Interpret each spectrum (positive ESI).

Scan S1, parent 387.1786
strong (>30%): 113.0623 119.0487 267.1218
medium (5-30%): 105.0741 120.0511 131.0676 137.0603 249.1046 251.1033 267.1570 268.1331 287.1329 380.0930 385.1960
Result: Best ion formula, uncertain: C22H27O6+. A better scan would help confirm this. Observed at 5.1 min.

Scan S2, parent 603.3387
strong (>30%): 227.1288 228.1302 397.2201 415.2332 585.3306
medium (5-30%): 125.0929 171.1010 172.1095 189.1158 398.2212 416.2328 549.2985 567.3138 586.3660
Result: Best ion formula, uncertain: C30H51O12+. Observed at 5.3 min.
Peaks: 171.1010 = C9H15O3+; 227.1288 = C12H19O4+; 397.2201 = C21H33O7+; 415.2332 = C21H35O8+ (loss of C9H16O4); 567.3138 = C30H47O10+ (loss of 2 H2O); 585.3306 = C30H49O11+ (loss of H2O)

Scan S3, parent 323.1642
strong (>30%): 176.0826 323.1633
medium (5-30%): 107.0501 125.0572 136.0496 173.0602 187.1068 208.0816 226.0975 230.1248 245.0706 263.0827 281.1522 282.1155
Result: Best ion formula, uncertain: C21H23O3+. A better scan would help confirm this. Observed at 5.3 min.

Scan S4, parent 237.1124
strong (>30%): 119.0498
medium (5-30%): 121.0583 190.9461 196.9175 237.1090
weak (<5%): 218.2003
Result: C13H17O4+; most likely C13H16O4 as [M+H]+. No structure assigned. Confidence 0.79. Observed at 5.5 min.
Ranked candidates for C13H16O4 [M+H]+: [(2R,3R)-3-hydroxyoxolan-2-yl]methyl 4-methylbenzoate, Cc1ccc(C(=O)OCC2OCCC2O)cc1: 11%; (1-ethoxy-1-oxopropan-2-yl) 4-methylbenzoate, CCOC(=O)C(C)OC(=O)c1ccc(C)cc1: 3%; none of these: 86%
Peaks: 119.0498 = C8H7O+ (loss of C5H10O3)

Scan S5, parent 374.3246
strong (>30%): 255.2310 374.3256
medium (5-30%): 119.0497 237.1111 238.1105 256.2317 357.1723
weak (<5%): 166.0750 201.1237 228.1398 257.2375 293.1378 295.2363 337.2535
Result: Best ion formula, uncertain: C21H44NO4+. A better scan would help confirm this. Confidence 0.73. Observed at 5.5 min.
Peaks: 119.0497 = C8H7O+; 255.2310 = C16H31O2+ (loss of C5H13NO2); 374.3256 = precursor

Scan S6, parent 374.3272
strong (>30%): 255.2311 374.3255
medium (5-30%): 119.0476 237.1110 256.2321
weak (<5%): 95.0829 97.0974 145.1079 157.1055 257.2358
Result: Best ion formula, uncertain: C21H44NO4+. A better scan would help confirm this. Confidence 0.73. Observed at 5.5 min.
Peaks: 255.2311 = C16H31O2+ (loss of C5H13NO2); 374.3255 = precursor

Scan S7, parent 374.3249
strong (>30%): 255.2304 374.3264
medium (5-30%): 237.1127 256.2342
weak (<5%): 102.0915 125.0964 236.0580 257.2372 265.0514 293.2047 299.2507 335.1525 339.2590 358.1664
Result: Best ion formula, uncertain: C21H44NO4+. A better scan would help confirm this. Confidence 0.88. Observed at 5.5 min.
Peaks: 255.2304 = C16H31O2+ (loss of C5H13NO2); 374.3264 = precursor

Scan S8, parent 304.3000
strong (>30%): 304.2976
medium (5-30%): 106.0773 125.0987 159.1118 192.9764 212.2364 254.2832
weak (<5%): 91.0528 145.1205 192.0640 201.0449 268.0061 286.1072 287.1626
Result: The ion is C21H38N+. Observed at 5.6 min.

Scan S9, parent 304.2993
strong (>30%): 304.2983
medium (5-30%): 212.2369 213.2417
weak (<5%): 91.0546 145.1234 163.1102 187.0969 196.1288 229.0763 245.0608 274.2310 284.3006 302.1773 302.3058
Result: The ion is C21H38N+. Observed at 5.6 min.

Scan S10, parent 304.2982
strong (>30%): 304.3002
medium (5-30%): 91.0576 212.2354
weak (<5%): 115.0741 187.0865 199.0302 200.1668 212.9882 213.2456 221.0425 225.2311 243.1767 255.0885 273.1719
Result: The ion is C21H38N+. Observed at 5.6 min.

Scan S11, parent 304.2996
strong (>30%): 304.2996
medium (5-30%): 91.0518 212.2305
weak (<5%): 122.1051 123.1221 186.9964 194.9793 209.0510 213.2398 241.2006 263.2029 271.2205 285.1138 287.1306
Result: The ion is C21H38N+. A better scan would help confirm this. Observed at 5.7 min.

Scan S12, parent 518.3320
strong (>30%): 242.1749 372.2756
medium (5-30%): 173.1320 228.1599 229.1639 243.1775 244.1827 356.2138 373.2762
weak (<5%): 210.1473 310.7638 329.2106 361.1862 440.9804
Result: Neutral losses: C6H10O4 to 372.2756. By mass alone: 173.1320 C13H17+. Observed at 5.7 min.

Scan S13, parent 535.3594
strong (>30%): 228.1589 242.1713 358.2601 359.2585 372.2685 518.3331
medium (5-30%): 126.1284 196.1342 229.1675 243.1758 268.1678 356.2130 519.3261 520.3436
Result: Neutral losses: NH3 to 518.3331. By mass alone: 126.1284 C8H16N+. Formula candidates: C30H51N2O4S+ 0.08. Observed at 5.7 min.

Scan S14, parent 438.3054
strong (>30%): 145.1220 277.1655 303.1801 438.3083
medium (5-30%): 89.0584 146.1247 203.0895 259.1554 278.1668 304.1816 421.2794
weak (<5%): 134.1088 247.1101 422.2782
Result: Neutral losses: NH3 to 421.2794. By mass alone: 89.0584 C4H9O2+. Observed at 5.8 min.

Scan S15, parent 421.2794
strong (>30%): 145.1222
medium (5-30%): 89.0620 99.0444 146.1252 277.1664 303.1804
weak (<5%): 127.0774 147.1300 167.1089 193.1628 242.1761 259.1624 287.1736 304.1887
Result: Best ion formula, uncertain: C21H41O8+. Confidence 0.61. Observed at 5.8 min.
Ranked candidates for C21H40O8 [M+H]+: bis[2-(2-butoxyethoxy)ethyl] 2,2-dimethylpropanedioate, CCCCOCCOCCOC(=O)C(C)(C)C(=O)OCCOCCOCCCC: 10%; bis[2-(2-butoxyethoxy)ethyl] 2-ethylpropanedioate, CCCCOCCOCCOC(=O)C(CC)C(=O)OCCOCCOCCCC: 9%; bis[2-(2-butoxyethoxy)ethyl] pentanedioate, CCCCOCCOCCOC(=O)CCCC(=O)OCCOCCOCCCC: 6%; bis[2-(2-butoxyethoxy)ethyl] 2-methylbutanedioate, CCCCOCCOCCOC(=O)CC(C)C(=O)OCCOCCOCCCC: 4%; none of these: 71%
Peaks: 99.0444 = C5H7O2+; 145.1222 = C8H17O2+; 277.1664 = C13H25O6+ (loss of C8H16O2); 303.1804 = C15H27O6+ (loss of C6H14O2)

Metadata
Organism: Homo sapiens
Mass spectrometer: maXis
Preparation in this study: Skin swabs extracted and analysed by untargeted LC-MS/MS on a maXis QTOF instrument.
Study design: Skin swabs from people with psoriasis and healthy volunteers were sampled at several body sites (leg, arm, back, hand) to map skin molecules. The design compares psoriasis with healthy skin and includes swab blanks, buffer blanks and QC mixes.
Material: skin swab
Clinical group: healthy
Project: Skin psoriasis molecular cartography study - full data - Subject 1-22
Tags: Skin, Psoriasis
Accession: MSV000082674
